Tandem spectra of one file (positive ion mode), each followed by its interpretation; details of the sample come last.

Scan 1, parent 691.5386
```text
550.5193 = 100 C35H68NO3+
551.5227 = 40
552.5319 = 12 C35H70NO3+
184.0721 = 7
382.2723 = 5 C18H41NO5P+
284.3061 = 5
548.4748 = 4
547.4765 = 3
109.1026 = 3
245.0013 = 3
```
Best ion formula, uncertain: C37H76N2O7P+. Estimated probability 0.57. Retention time: 8.0 min.

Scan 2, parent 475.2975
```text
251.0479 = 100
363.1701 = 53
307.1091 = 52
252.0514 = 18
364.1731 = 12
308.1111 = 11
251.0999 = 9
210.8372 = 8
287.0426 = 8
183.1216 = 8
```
Best ion formula, uncertain: C28H44O4P+. Retention time: 8.3 min.

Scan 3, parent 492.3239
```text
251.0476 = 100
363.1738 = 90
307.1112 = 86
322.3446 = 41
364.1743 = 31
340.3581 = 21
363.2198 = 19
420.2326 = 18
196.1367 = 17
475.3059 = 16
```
Best ion formula, uncertain: C28H47NO4P+. This ion alone may not settle the call. Retention time: 8.3 min.

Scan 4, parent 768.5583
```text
184.0744 = 100
627.5346 = 34 C41H71O4+
328.3285 = 20
341.3022 = 19 C21H41O3+
625.5219 = 18 C41H69O4+
575.5416 = 17
646.0557 = 16
164.0097 = 16 C4H7NO4P+
125.0021 = 15
625.4887 = 15
```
The ion is C43H79NO8P+. Class: Glycerophospholipids. This scan alone may not settle the call. Estimated probability 0.94. Retention time: 8.4 min.

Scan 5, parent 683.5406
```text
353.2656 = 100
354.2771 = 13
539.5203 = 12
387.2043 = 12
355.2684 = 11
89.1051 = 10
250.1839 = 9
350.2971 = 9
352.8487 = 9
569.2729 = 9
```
The ion is C38H76NaO8+. This scan alone may not settle the call. Estimated probability 0.93. Retention time: 8.4 min.

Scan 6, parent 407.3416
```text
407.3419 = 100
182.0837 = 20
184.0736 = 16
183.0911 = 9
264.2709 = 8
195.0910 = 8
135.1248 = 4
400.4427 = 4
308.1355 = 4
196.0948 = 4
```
No formula scored well. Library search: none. Retention time: 8.6 min.

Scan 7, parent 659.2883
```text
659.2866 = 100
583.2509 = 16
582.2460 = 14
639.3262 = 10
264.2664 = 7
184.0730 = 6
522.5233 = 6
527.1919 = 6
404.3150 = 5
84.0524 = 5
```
No formula scored well. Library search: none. Retention time: 8.7 min.

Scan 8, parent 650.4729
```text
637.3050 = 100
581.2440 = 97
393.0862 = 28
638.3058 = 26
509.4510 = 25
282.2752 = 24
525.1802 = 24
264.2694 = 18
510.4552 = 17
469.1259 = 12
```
Best ion formula, uncertain: C34H69NO8P+. Much of the strong signal is not assigned to this ion. Retention time: 8.7 min.

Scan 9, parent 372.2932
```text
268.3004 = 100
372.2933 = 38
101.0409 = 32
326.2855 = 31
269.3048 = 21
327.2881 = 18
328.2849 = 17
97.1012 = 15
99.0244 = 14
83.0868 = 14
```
Neutral losses: CH2O2 to 326.2855. Candidate ion formulas, none certain: C21H42NO2S+ (score 0.70, explains 56%). The first would be C21H41NO2S as [M+H]+. Under C21H42NO2S+: main product ions: 326.2855 C20H40NS+, 268.3004 C18H38N+, 101.0409 C5H9S+, 97.1012 C7H13+. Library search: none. Retention time: 8.8 min.

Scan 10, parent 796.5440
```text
184.0755 = 100
735.5104 = 17
473.3966 = 17 C31H53O3+
613.4835 = 17
739.4954 = 16
518.4814 = 15
737.4675 = 13 C41H70O9P+ (loss of C3H9N)
349.2356 = 13 C21H33O4+
738.4931 = 13
86.0977 = 12
```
Best ion formula, uncertain: C44H79NO9P+. Estimated probability 0.66. Retention time: 8.8 min.

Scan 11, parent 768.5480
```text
184.0731 = 100
627.5280 = 23
723.4965 = 15 C41H72O8P+ (loss of C2H7N)
164.0105 = 13 C4H7NO4P+
724.4659 = 13
341.3077 = 12
768.5592 = 11 C43H79NO8P+ (precursor)
631.5568 = 10
562.5565 = 10 C37H72NO2+
252.2791 = 10
```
Best ion formula, uncertain: C43H79NO8P+. Estimated probability 0.74. Retention time: 8.8 min.

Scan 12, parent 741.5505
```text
184.0741 = 100
603.5330 = 72
682.4732 = 36 C36H70NNaO7P+ (loss of C3H9N)
683.4891 = 36
741.5486 = 28 C39H79N2NaO7P+ (precursor)
558.4850 = 27
604.5412 = 23 C35H75NO4P+
605.5506 = 20
577.5115 = 19
599.5010 = 18
```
Best ion formula, uncertain: C39H79N2NaO7P+. This scan alone may not settle the call. Estimated probability 0.74. Retention time: 9.0 min.

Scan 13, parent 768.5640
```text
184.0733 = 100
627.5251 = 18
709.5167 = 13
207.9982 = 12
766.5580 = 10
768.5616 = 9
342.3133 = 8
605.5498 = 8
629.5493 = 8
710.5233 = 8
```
No formula scored well. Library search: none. Retention time: 9.1 min.

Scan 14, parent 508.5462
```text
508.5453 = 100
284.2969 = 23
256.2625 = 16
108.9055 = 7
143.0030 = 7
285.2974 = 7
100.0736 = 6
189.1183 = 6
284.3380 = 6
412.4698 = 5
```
Best ion formula, uncertain: C34H70NO+. This scan alone may not settle the call. Retention time: 9.2 min.

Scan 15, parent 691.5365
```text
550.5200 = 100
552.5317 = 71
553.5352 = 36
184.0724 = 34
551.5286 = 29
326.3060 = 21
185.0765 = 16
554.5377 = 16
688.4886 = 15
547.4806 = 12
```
Neutral losses: C2H8NO4P to 550.5200. Candidate ion formulas, none certain: C37H76N2O7P+ (score 0.28, explains 85%). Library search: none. Retention time: 9.5 min.

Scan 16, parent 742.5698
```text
184.0735 = 100
603.5367 = 69 C39H71O4+
146.9825 = 49 C4H4O4P+
742.5716 = 49 C42H81NO7P+ (precursor)
605.5537 = 45
683.4980 = 34 C39H72O7P+ (loss of C3H9N)
164.0103 = 28 C4H7NO4P+
604.5375 = 26
86.0957 = 21 C5H12N+
537.5215 = 20 C35H69O3+
```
A weak lead: PC O-34:3, C42H80NO7P, [M+H]+. This scan alone may not settle the call. Estimated probability 0.69. Retention time: 9.7 min.

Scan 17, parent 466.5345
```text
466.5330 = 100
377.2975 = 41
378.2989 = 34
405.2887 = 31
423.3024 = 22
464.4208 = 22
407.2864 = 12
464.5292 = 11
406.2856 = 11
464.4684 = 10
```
Best ion formula, uncertain: C32H68N+. This scan alone may not settle the call. Much of the strong signal is not assigned to this ion. Retention time: 9.7 min.

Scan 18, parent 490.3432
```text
361.1925 = 100 C23H25N2O2+
305.1295 = 37 C19H17N2O2+
417.2540 = 29 C27H33N2O2+ (loss of C4H11N)
362.1959 = 22
249.0655 = 13 C15H9N2O2+
418.2586 = 10
306.1353 = 6
473.3201 = 6
242.2797 = 4
474.3201 = 3
```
Best ion formula, uncertain: C31H44N3O2+. This scan alone may not settle the call. Estimated probability 0.87. Retention time: 9.8 min.

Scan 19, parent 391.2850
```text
149.0240 = 100 C8H5O3+
184.0747 = 16
150.0256 = 15
334.3061 = 11
384.3273 = 10
191.0891 = 9
389.2408 = 9
88.0446 = 9
139.1287 = 9
389.3912 = 9
```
Best ion formula, uncertain: C24H39O4+. Class: Benzene and substituted derivatives. Estimated probability 0.66. Retention time: 9.8 min.

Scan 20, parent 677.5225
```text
536.5048 = 100 C34H66NO3+
537.5069 = 48
538.5176 = 26 C34H68NO3+
539.5258 = 12
121.1014 = 11 C9H13+
518.4923 = 10 C34H64NO2+
675.4990 = 10
200.1690 = 9
174.1246 = 8
141.0957 = 7
```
A weak lead: PE-Cer 34:1;O3, C36H73N2O7P, [M+H]+. Estimated probability 0.57. Retention time: 10.0 min.

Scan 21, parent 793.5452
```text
184.0743 = 100
605.5507 = 42
606.5500 = 40
185.0768 = 31
666.4827 = 27 C38H69NO6P+
727.5706 = 23
542.4959 = 19
737.4670 = 17
725.5580 = 16
247.2572 = 14
```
Best ion formula, uncertain: C44H78N2O8P+. This scan alone may not settle the call. Estimated probability 0.68. Retention time: 10.0 min.

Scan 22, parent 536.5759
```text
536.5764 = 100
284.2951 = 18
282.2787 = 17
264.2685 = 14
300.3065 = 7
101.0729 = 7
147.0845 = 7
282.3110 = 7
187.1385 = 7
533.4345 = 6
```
Best ion formula, uncertain: C36H74NO+. This scan alone may not settle the call. Retention time: 10.0 min.

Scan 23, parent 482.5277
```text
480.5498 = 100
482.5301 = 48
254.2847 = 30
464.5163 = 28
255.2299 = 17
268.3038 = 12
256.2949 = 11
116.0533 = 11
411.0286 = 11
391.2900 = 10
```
Neutral losses: H2O to 464.5163. No formula scored well. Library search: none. Retention time: 10.1 min.

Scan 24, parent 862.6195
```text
520.5075 = 100 C34H66NO2+
264.2676 = 71 C18H34N+
521.5098 = 35
502.4966 = 21 C34H64NO+
265.2699 = 21
282.2792 = 19 C18H36NO+
538.5224 = 18
859.6096 = 17
844.6138 = 17 C46H86NO12+ (loss of H2O)
845.6006 = 14 C46H85O13+ (loss of NH3)
```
Likely the lipid Hex2Cer 34:1;O2 (C46H87NO13, [M+H]+). Estimated probability 0.77. Retention time: 10.4 min.

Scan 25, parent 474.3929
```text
120.0809 = 100 C8H10N+
166.0858 = 25 C9H12NO2+
121.0803 = 20
472.4892 = 13
167.0891 = 11
347.1902 = 11
103.0558 = 10
253.0402 = 9
218.1203 = 8
162.1479 = 8 C8H20NO2+
```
C30H52NO3+; most likely C30H51NO3 as [M+H]+. No structure assigned. Class: Carboxylic acids and derivatives. Estimated probability 0.90. Retention time: 10.4 min.
Possible structures for C30H51NO3 [M+H]+ (probability): 0.08 Phe-C21:0, CCCCCCCCCCCCCCCCCCCCC(=O)NC(Cc1ccccc1)C(=O)O (in silico); 0.05 propan-2-yl (2S)-2-(octadecanoylamino)-3-phenylpropanoate, CCCCCCCCCCCCCCCCCC(=O)NC(Cc1ccccc1)C(=O)OC(C)C; 0.87 not listed

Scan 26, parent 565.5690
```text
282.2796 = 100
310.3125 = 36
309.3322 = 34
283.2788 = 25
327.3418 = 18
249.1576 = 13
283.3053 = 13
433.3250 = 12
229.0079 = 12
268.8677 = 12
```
The ion is C36H73N2O2+. This scan alone may not settle the call. Retention time: 10.5 min.

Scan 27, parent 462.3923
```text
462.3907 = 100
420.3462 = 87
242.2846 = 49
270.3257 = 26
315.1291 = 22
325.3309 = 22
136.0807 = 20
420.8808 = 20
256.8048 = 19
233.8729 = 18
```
The ion is C27H53NNaO3+. This ion alone may not settle the call. Retention time: 10.5 min.

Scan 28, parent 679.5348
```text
536.5018 = 100 C34H66NO3+
537.5048 = 71
538.5176 = 45 C34H68NO3+
539.5256 = 26
252.2653 = 21
540.5135 = 17
115.0876 = 13 C5H11N2O+
270.2799 = 13 C17H36NO+
284.2437 = 13
103.1217 = 12 C5H15N2+
```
Best ion formula, uncertain: C36H76N2O7P+. This spectrum alone may not be enough to confirm it. Estimated probability 0.53. Retention time: 10.5 min.

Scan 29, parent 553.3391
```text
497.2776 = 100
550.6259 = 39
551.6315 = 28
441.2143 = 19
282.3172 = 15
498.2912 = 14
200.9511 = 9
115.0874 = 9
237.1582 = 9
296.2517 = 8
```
Neutral losses: C4H8 to 497.2776. Small ions: 115.0874 C5H11N2O+. No formula scored well. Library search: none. Retention time: 10.6 min.

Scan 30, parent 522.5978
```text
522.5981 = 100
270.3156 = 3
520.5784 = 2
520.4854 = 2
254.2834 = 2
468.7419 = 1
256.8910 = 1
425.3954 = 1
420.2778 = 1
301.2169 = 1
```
Best ion formula, uncertain: C36H76N+. Retention time: 10.6 min.

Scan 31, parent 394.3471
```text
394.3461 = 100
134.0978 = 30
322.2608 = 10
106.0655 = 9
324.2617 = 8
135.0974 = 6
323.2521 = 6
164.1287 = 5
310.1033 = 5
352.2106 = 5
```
The ion is C28H44N+. This scan alone may not settle the call. Retention time: 10.6 min.

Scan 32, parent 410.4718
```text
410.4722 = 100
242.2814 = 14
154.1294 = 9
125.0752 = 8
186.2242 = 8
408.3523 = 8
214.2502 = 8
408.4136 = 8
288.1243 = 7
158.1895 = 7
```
Best ion formula, uncertain: C28H60N+. Retention time: 10.6 min.

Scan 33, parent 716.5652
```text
264.2690 = 100 C18H34N+
577.5125 = 73 C37H69O4+
518.4932 = 68 C34H64NO2+
265.2722 = 52
536.4984 = 44 C34H66NO3+
519.4940 = 29
520.5040 = 27 C34H66NO2+
97.0998 = 22 C7H13+
283.2849 = 22
699.5677 = 19
```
A weak lead: HexCer 34:1;O3, C40H77NO9, [M+H]+. Estimated probability 0.60. Retention time: 10.7 min.

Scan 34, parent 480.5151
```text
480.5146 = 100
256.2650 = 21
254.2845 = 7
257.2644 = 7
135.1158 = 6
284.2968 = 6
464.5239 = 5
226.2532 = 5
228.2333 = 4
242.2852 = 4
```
Best ion formula, uncertain: C32H66NO+. This scan alone may not settle the call. Retention time: 10.7 min.

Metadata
Organism listed for the study: Homo sapiens
MS platform: maXis
Study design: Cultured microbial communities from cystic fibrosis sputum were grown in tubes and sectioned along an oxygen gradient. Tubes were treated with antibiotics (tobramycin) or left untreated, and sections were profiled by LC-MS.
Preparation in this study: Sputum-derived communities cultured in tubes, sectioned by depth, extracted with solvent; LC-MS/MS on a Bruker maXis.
Material: sputum culture section
Treatment: tobramycin
Study: 3D WinCF Tubes
Keywords: cystic fibrosis
